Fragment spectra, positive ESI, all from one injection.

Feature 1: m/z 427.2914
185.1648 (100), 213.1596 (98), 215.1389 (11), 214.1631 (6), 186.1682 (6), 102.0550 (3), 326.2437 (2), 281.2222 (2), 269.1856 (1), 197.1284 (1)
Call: Best ion formula, uncertain: C21H39N4O5+. Confidence 0.61. Elutes at 201 s.
Annotated peaks: 215.1389 = C10H19N2O3+; 213.1596 = C11H21N2O2+; 185.1648 = C10H21N2O+

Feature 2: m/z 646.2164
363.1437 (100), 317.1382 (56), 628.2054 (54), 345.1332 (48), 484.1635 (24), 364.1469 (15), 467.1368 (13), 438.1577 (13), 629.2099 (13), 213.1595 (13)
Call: Likely formula C28H39NO14S ([M+H]+, ion C28H40NO14S+). Confidence 0.79. Elutes at 202 s.
Annotated peaks: 628.2054 = C28H38NO13S+; 484.1635 = C22H30NO9S+; 467.1368 = C22H27O9S+; 438.1577 = C21H28NO7S+

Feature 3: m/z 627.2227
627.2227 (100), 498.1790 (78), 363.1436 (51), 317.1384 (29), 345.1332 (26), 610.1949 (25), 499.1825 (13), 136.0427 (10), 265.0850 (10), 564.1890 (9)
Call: Likely formula C28H38N2O12S ([M+H]+, ion C28H39N2O12S+). Confidence 0.71. Elutes at 203 s.
Annotated peaks: 627.2227 = C28H39N2O12S+ (precursor); 610.1949 = C28H36NO12S+; 564.1890 = C27H34NO10S+; 498.1790 = C23H32NO9S+; 136.0427 = C4H10NO2S+

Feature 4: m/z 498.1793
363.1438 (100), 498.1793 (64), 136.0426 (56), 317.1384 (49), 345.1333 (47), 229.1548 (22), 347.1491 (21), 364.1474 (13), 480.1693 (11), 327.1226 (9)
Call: Likely formula C23H31NO9S ([M+H]+, ion C23H32NO9S+). Confidence 0.84. Elutes at 203 s.
Annotated peaks: 498.1793 = C23H32NO9S+ (precursor); 480.1693 = C23H30NO8S+; 347.1491 = C19H23O6+; 327.1226 = C19H19O5+; 136.0426 = C4H10NO2S+

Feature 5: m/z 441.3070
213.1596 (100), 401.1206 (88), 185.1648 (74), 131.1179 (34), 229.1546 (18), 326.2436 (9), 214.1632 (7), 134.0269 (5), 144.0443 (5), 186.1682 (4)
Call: Likely formula C22H40N4O5 ([M+H]+, ion C22H41N4O5+). Confidence 0.90. Elutes at 205 s.
Annotated peaks: 326.2436 = C17H32N3O3+; 229.1546 = C11H21N2O3+; 213.1596 = C11H21N2O2+; 185.1648 = C10H21N2O+; 144.0443 = C9H6NO+; 131.1179 = C6H15N2O+

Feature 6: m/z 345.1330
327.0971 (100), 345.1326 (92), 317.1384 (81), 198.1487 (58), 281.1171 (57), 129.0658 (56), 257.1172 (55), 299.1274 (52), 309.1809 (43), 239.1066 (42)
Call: The ion is C19H21O6+. Confidence 1.00. Elutes at 208 s.
Annotated peaks: 299.1274 = C18H19O4+; 281.1171 = C18H17O3+; 257.1172 = C16H17O3+; 239.1066 = C16H15O2+

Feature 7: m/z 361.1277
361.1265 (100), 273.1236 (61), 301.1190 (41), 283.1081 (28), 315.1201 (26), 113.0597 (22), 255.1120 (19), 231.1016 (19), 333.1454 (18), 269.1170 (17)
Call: Best ion formula, uncertain: C19H21O7+. Confidence 0.81. Elutes at 209 s.
Annotated peaks: 361.1265 = C19H21O7+ (precursor); 269.1170 = C17H17O3+; 231.1016 = C14H15O3+; 113.0597 = C6H9O2+

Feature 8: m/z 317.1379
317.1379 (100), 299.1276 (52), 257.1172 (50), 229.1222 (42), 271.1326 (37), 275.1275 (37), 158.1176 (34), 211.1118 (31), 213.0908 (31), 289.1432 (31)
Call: Likely formula C18H20O5 ([M+H]+, ion C18H21O5+). Confidence 0.72. Elutes at 209 s.
Annotated peaks: 299.1276 = C18H19O4+; 289.1432 = C17H21O4+; 275.1275 = C16H19O4+; 271.1326 = C17H19O3+; 257.1172 = C16H17O3+; 229.1222 = C15H17O2+; 213.0908 = C14H13O2+; 211.1118 = C15H15O+

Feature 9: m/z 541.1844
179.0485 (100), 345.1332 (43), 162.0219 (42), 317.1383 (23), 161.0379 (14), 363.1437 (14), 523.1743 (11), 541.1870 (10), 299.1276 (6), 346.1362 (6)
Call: Losses from the precursor: H2O to 523.1743. Candidate ion formulas, none certain: C24H33N2O10S+ 0.15. Elutes at 212 s.

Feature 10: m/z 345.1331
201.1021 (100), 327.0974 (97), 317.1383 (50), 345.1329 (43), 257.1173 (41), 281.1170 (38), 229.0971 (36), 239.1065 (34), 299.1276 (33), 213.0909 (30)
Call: The ion is C19H21O6+. Confidence 1.00. Elutes at 213 s.
Annotated peaks: 299.1276 = C18H19O4+; 281.1170 = C18H17O3+; 257.1173 = C16H17O3+; 239.1065 = C16H15O2+; 213.0909 = C14H13O2+

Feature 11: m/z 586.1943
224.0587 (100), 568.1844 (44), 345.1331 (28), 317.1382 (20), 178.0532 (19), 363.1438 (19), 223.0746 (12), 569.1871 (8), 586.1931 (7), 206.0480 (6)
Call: Losses from the precursor: H2O to 568.1844. Candidate ion formulas, none certain: C26H36NO12S+ 0.16. Elutes at 214 s.

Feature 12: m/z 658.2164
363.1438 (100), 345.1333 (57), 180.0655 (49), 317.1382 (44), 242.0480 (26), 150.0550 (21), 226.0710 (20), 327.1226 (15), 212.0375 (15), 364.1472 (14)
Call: Unassigned. Elutes at 216 s.

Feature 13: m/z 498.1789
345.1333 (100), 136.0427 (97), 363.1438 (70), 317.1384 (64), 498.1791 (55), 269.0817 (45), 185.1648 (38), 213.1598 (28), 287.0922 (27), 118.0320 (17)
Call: Likely formula C23H31NO9S ([M+H]+, ion C23H32NO9S+). Confidence 0.83. Elutes at 217 s.
Annotated peaks: 498.1791 = C23H32NO9S+ (precursor); 287.0922 = C16H15O5+; 269.0817 = C16H13O4+; 136.0427 = C4H10NO2S+; 118.0320 = C4H8NOS+

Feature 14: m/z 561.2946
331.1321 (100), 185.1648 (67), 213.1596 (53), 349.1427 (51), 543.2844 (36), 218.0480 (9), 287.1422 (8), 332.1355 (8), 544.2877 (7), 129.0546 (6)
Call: Losses from the precursor: H2O to 543.2844. Candidate ion formulas, none certain: C33H41N2O6+ 0.61; C31H42N2NaO6+ 0.11. The first would be C33H40N2O6 as [M+H]+. Assuming C33H41N2O6+: assigned ions: 543.2844 C33H39N2O5+, 349.1427 C22H21O4+, 331.1321 C22H19O3+, 287.1422 C21H19O+, 213.1596 C11H21N2O2+, 185.1648 C10H21N2O+, 129.0546 C6H9O3+. Elutes at 218 s.

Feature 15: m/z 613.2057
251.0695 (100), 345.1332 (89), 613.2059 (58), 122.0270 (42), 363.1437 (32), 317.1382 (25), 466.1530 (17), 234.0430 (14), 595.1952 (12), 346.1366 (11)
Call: Losses from the precursor: H2O to 595.1952. Candidate ion formulas, none certain: C27H37N2O12S+ 0.47. Elutes at 219 s.

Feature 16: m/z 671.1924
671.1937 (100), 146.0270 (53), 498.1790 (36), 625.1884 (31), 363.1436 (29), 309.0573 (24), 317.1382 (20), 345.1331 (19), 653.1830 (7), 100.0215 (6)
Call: Losses from the precursor: H2O to 653.1830, CH2O2 to 625.1884. Candidate ion formulas, none certain: C32H35N2O12S+ 0.10. Elutes at 219 s.

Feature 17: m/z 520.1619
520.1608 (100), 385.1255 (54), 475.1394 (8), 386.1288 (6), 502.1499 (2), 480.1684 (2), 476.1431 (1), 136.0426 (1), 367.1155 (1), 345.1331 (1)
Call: Likely formula C23H31NO9S ([M+Na]+, ion C23H31NNaO9S+). This ion alone may not settle the call. Confidence 0.80. Elutes at 223 s.
Annotated peaks: 520.1608 = C23H31NNaO9S+ (precursor); 475.1394 = C22H28NaO8S+; 385.1255 = C19H22NaO7+

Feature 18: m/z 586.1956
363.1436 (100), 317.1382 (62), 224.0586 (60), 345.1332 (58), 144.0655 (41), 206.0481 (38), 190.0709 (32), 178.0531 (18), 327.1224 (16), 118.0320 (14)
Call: By mass alone: 144.0655 C6H10NO3+. Candidate ion formulas, none certain: C26H36NO12S+ 0.20. Elutes at 224 s.

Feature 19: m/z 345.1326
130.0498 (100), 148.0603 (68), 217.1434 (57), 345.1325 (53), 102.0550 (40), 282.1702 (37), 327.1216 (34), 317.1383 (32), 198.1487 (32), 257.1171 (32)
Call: Best ion formula, uncertain: C19H21O6+. Elutes at 226 s.

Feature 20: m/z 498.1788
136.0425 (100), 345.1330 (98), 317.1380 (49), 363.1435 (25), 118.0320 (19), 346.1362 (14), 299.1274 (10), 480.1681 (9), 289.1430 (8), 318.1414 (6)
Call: Likely formula C23H31NO9S ([M+H]+, ion C23H32NO9S+). Confidence 0.86. Elutes at 227 s.
Annotated peaks: 480.1681 = C23H30NO8S+; 299.1274 = C18H19O4+; 289.1430 = C17H21O4+; 136.0425 = C4H10NO2S+; 118.0320 = C4H8NOS+

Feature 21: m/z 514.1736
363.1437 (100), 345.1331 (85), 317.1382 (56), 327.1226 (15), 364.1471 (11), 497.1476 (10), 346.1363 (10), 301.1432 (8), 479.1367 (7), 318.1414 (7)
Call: Reads as metal adduct ion. Confidence 0.61. Elutes at 227 s.

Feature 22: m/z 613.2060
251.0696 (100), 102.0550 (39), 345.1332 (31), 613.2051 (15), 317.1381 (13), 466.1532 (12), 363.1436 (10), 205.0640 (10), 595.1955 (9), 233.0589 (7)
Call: Candidate ion formulas, none certain: C21H38N2NaO17+ 0.62; C27H37N2O12S+ 0.34. The first would be C21H38N2O17 as [M+Na]+. Assuming C21H38N2NaO17+: main product ions: 595.1955 C21H36N2NaO16+, 251.0696 C16H11O3+, 233.0589 C16H9O2+, 205.0640 C15H9O+, 102.0550 C4H8NO2+. Elutes at 229 s.

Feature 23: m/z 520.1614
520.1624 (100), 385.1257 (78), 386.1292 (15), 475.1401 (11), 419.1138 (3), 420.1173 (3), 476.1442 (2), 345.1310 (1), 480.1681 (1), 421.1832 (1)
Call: Likely formula C23H31NO9S ([M+Na]+, ion C23H31NNaO9S+). This ion alone may not settle the call. Confidence 0.79. Elutes at 229 s.
Annotated peaks: 520.1624 = C23H31NNaO9S+ (precursor); 475.1401 = C22H28NaO8S+; 385.1257 = C19H22NaO7+

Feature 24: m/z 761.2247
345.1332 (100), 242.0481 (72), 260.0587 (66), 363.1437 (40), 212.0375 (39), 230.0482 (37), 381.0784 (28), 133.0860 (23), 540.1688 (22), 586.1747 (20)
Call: By mass alone: 133.0860 C6H13O3+. Possible markers: 133.0860 (polyethylene glycol unit). Elutes at 229 s.

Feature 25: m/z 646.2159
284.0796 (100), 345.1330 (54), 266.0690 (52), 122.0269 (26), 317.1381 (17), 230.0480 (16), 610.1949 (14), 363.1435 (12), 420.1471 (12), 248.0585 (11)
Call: Losses from the precursor: 2 H2O to 610.1949. Candidate ion formulas, none certain: C28H40NO14S+ 0.13. Elutes at 230 s.

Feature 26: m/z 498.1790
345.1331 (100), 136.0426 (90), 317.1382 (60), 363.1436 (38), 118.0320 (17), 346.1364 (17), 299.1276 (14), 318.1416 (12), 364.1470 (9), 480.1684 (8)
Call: Likely formula C23H31NO9S ([M+H]+, ion C23H32NO9S+). Confidence 0.86. Elutes at 233 s.
Annotated peaks: 480.1684 = C23H30NO8S+; 299.1276 = C18H19O4+; 136.0426 = C4H10NO2S+; 118.0320 = C4H8NOS+

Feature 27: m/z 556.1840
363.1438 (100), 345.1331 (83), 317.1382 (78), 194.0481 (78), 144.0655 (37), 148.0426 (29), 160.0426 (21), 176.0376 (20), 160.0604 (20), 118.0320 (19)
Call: By mass alone: 144.0655 C6H10NO3+. Elutes at 233 s.

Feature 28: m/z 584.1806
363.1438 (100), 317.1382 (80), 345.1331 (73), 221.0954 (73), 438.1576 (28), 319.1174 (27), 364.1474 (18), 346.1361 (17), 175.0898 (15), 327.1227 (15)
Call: No annotation. Elutes at 233 s.

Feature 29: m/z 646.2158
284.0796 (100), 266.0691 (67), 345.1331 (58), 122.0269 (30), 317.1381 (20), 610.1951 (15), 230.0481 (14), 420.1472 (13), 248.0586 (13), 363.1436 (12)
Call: Losses from the precursor: 2 H2O to 610.1951. Candidate ion formulas, none certain: C28H40NO14S+ 0.11. Elutes at 235 s.

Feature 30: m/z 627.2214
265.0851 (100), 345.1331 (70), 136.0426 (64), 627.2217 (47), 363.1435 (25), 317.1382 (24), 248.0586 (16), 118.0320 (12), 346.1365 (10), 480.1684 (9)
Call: Best ion formula, uncertain: C28H39N2O12S+. Confidence 0.56. Elutes at 236 s.
Annotated peaks: 627.2217 = C28H39N2O12S+ (precursor); 480.1684 = C23H30NO8S+; 248.0586 = C9H14NO5S+; 136.0426 = C4H10NO2S+; 118.0320 = C4H8NOS+

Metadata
Organism or sample type: Streptomyces sp.
Acquired on: Q Exactive
Study design: Culture extracts of about 100 Streptomyces strains grown on ISP-2 agar medium were profiled by untargeted LC-MS/MS to expand public MS/MS data on actinomycete natural products. The design is a survey of many strains, with no treatment comparison.
Preparation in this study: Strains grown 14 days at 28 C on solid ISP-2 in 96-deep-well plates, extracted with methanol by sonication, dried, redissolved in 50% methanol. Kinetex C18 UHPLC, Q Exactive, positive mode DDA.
Sample metadata: material: culture extract; method: C18 reversed phase, positive mode DDA, Q Exactive; extract: methanol; time: 14 days; medium: ISP-2 agar
Data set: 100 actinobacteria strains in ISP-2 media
